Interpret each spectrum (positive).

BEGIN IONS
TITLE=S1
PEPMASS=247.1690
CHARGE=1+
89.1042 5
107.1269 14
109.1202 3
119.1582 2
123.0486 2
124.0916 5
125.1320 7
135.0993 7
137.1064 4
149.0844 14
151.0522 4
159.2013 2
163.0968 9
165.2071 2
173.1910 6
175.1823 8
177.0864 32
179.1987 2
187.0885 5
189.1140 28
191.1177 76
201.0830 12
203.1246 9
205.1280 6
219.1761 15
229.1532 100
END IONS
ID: Ion formula C16H23O2+; adduct and structure open. A better scan would help confirm this. Some main peaks are unassigned, so the spectrum may be mixed. RT 586 s.

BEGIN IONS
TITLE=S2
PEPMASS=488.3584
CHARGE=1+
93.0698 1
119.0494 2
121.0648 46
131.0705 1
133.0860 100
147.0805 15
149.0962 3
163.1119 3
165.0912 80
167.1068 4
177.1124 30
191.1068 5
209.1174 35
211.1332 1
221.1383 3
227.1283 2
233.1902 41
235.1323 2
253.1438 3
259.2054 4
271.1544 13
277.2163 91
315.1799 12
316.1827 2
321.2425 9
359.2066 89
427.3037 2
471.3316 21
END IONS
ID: [M+NH4]+ of C26H46O7, probably CC(C)(C)CC(C)(C)c1ccc(OCCOCCOCCOCCOCCOCCO)cc1. Class: Benzene and substituted derivatives. (p = 0.73). RT 589 s.
Candidates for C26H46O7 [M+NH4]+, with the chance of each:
  73% CC(C)(C)CC(C)(C)c1ccc(OCCOCCOCCOCCOCCOCCO)cc1
  27% not listed

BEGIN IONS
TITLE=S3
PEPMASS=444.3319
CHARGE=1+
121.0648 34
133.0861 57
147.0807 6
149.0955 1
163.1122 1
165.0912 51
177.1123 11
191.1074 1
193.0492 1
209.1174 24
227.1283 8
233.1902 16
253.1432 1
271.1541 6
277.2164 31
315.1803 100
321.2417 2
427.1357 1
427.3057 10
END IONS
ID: Assigned ions: 315.1803 C16H27O6+, 165.0912 C10H13O2+, 121.0648 C8H9O+. [M+NH4]+ of C24H42O6, probably CC(C)(C)CC(C)(C)c1ccc(OCCOCCOCCOCCOCCO)cc1. Class: Benzene and substituted derivatives. (p = 0.71). RT 589 s.
Candidates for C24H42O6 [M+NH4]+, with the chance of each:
  71% CC(C)(C)CC(C)(C)c1ccc(OCCOCCOCCOCCOCCO)cc1
  4% CCCCCC(C)(C)c1ccc(OCCOCCOCCOCCOCCO)cc1
  25% not listed

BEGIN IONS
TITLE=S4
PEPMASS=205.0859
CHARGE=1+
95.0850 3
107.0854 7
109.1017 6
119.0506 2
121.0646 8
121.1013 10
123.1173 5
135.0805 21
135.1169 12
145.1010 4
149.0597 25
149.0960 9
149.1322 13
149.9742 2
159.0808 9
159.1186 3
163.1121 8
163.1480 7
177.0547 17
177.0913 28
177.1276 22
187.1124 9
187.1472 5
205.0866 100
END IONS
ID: Assigned ions: 177.0913 C11H13O2+, 149.0597 C9H9O2+. Tentative composition C12H13O3+. (p = 0.71). RT 590 s.

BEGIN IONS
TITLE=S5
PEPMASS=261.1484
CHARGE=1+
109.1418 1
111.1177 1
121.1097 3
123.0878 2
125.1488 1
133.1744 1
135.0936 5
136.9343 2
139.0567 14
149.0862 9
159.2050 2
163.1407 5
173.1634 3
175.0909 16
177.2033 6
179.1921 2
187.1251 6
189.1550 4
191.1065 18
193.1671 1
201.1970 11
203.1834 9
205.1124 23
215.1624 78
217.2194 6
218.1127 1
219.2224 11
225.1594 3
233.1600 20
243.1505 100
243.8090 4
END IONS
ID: Ion formula C16H21O3+; adduct and structure open. A better scan would help confirm this. Some main peaks are unassigned, so the spectrum may be mixed. RT 591 s.

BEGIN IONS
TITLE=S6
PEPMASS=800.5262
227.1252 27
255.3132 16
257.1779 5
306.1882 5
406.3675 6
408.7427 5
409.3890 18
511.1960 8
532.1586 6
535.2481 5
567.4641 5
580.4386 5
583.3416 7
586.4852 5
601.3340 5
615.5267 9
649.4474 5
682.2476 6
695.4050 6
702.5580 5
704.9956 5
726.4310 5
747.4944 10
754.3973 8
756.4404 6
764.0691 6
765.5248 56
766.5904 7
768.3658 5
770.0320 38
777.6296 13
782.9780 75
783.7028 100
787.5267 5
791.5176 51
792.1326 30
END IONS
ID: Tentative composition C42H70N7O8+. This ion alone may not settle the call. Some main peaks are unassigned, so the spectrum may be mixed. RT 596 s.

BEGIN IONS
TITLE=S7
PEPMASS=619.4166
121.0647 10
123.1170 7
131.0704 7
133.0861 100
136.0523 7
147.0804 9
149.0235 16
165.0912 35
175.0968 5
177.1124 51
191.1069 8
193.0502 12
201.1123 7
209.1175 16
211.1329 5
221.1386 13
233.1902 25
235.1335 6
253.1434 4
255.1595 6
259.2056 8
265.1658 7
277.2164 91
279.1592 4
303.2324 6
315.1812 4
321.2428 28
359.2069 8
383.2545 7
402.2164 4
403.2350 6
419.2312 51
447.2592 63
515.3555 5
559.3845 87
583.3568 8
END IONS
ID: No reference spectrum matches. Tentative formulas, best first: C31H59N2O10+, score 0.29. Small ions: 133.0861 C6H13O3+, 131.0704 C6H11O3+, 123.1170 C9H15+, 121.0647 C8H9O+. RT 597 s.

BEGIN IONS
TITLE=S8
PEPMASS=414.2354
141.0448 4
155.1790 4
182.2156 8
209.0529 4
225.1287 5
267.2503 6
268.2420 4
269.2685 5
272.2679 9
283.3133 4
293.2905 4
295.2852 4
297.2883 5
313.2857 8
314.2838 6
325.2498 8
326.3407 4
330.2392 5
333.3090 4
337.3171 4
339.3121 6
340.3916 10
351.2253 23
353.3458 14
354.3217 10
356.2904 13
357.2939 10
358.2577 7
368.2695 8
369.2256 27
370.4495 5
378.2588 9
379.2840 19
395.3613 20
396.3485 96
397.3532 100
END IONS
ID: Ion formula C21H33N3NaO4+; adduct and structure open. This ion alone may not settle the call. RT 603 s.

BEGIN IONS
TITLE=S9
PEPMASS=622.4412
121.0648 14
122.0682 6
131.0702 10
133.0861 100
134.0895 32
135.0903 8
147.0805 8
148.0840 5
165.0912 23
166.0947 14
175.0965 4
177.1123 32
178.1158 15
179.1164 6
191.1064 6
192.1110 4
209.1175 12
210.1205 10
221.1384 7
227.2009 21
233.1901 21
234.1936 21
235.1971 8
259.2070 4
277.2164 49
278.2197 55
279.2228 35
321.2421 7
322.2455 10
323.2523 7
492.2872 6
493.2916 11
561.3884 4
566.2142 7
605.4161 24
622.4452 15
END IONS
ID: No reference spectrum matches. No confident formula. Neutral losses: NH3 to 605.4161. Small ions: 133.0861 C6H13O3+, 131.0702 C6H11O3+, 121.0648 C8H9O+. RT 604 s.

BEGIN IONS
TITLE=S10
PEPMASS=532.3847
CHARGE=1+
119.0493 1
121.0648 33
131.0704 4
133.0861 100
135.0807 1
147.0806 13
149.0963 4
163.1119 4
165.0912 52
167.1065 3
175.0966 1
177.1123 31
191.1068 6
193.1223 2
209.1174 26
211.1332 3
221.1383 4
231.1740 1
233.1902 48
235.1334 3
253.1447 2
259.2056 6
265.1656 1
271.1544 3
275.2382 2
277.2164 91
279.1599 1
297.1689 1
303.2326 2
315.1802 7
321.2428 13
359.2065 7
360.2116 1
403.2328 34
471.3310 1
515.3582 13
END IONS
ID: Peaks explained: 403.2328 C20H35O8+, 277.2164 C18H29O2+, 233.1902 C16H25O+, 209.1174 C12H17O3+, 165.0912 C10H13O2+, 121.0648 C8H9O+. [M+NH4]+ of C28H50O8, probably CC(C)(C)CC(C)(C)c1ccc(OCCOCCOCCOCCOCCOCCOCCO)cc1. (p = 0.74). RT 607 s.
Candidates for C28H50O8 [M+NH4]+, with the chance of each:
  74% CC(C)(C)CC(C)(C)c1ccc(OCCOCCOCCOCCOCCOCCOCCO)cc1
  26% not listed

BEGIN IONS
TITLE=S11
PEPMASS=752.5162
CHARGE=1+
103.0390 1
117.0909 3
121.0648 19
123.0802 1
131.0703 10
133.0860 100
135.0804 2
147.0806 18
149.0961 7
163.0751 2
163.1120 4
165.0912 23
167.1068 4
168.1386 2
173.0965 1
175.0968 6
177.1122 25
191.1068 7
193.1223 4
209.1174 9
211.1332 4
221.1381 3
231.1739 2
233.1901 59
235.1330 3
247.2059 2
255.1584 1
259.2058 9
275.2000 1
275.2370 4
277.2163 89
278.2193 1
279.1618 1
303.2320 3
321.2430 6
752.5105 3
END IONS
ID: [M+NH4]+ of C38H70O13; a weak lead is CC(C)(C)CC(C)(C)c1ccc(OCCOCCOCCOCCOCCOCCOCCOCCOCCOCCOCCOCCO)cc1 or something close to it. (p = 0.51). RT 607 s.
Candidates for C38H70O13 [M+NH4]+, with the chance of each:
  25% CC(C)(C)CC(C)(C)c1ccc(OCCOCCOCCOCCOCCOCCOCCOCCOCCOCCOCCOCCO)cc1
  17% CCCCCCCCc1ccc(OCCOCCOCCOCCOCCOCCOCCOCCOCCOCCOCCOCCO)cc1
  58% not listed

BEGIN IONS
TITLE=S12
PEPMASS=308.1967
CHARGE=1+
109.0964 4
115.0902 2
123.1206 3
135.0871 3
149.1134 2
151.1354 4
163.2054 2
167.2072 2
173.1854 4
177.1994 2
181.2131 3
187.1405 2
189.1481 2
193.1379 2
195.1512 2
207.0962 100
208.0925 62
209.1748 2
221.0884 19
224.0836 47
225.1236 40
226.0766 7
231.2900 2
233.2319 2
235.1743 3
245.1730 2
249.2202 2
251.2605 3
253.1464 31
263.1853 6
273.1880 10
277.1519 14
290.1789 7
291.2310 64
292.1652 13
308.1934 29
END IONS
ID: Ion formula C16H26N3O3+; adduct and structure open. A better scan would help confirm this. Some main peaks are unassigned, so the spectrum may be mixed. RT 612 s.

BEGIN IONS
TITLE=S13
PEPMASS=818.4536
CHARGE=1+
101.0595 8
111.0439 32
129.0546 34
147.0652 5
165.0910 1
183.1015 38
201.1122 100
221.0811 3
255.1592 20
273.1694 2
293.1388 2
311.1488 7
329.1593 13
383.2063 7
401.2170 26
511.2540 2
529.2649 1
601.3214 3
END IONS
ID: [M+NH4]+ of C40H64O16; best candidate, uncertain: O=C1CCCCC(=O)OCCCCOC(=O)CCCCC(=O)OCCCCOC(=O)CCCCC(=O)OCCCCOC(=O)CCCCC(=O)OCCCCO1. (p = 0.61). RT 618 s.
Candidates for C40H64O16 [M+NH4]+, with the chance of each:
  61% O=C1CCCCC(=O)OCCCCOC(=O)CCCCC(=O)OCCCCOC(=O)CCCCC(=O)OCCCCOC(=O)CCCCC(=O)OCCCCO1
  39% not listed

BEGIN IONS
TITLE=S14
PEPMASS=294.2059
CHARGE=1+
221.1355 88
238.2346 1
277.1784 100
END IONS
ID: Ion formula C17H28NO3+; adduct and structure open. A better scan would help confirm this. RT 621 s.

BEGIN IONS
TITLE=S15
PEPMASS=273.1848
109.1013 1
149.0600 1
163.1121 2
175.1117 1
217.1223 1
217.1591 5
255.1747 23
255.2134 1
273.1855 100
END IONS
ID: [M+H]+ of C18H24O2, probably Galaxolidone, CC1COC(=O)c2cc3c(cc21)C(C)(C)C(C)C3(C)C. (p = 0.75). RT 622 s.
Candidates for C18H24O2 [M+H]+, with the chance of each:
  75% Galaxolidone, CC1COC(=O)c2cc3c(cc21)C(C)(C)C(C)C3(C)C
  5% COc1cc2c(cc1C)C(=O)C1C(C)(C)CCCC21C
  4% CC1CCC(C)C2=C1C(=O)C1=C(C2=O)C(C)CCC1C
  16% not listed

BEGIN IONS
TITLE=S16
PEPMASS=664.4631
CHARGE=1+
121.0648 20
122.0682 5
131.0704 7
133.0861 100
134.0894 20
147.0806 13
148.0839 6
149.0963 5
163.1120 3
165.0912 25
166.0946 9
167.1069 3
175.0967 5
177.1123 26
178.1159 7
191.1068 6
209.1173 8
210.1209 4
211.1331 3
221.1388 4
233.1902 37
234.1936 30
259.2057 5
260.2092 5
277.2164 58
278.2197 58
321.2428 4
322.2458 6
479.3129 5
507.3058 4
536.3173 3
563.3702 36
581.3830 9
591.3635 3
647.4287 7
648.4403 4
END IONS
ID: [M+NH4]+ of C34H62O11; a weak lead is Oxtoxynol-10, CC(C)(C)CC(C)(C)c1ccc(OCCOCCOCCOCCOCCOCCOCCOCCOCCOCCO)cc1 or something close to it. Class: Benzene and substituted derivatives. (p = 0.51). RT 622 s.
Candidates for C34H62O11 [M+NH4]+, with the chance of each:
  36% Oxtoxynol-10, CC(C)(C)CC(C)(C)c1ccc(OCCOCCOCCOCCOCCOCCOCCOCCOCCOCCO)cc1
  8% CCCCCCCCc1ccc(OCCOCCOCCOCCOCCOCCOCCOCCOCCOCCO)cc1
  5% CCCCCC(C)(C)c1ccc(OCCOCCOCCOCCOCCOCCOCCOCCOCCOCCO)cc1
  51% not listed

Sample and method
Sample origin: Homo sapiens
MS platform: LTQ Orbitrap Velos
Material: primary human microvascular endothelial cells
Method: lipidomics, positive mode, HSS T3 column, LTQ Orbitrap Velos
Treatment: icMERS-CoV infection
Extract: MPLEx chloroform phase (lipids)
Time: 36 h
Title: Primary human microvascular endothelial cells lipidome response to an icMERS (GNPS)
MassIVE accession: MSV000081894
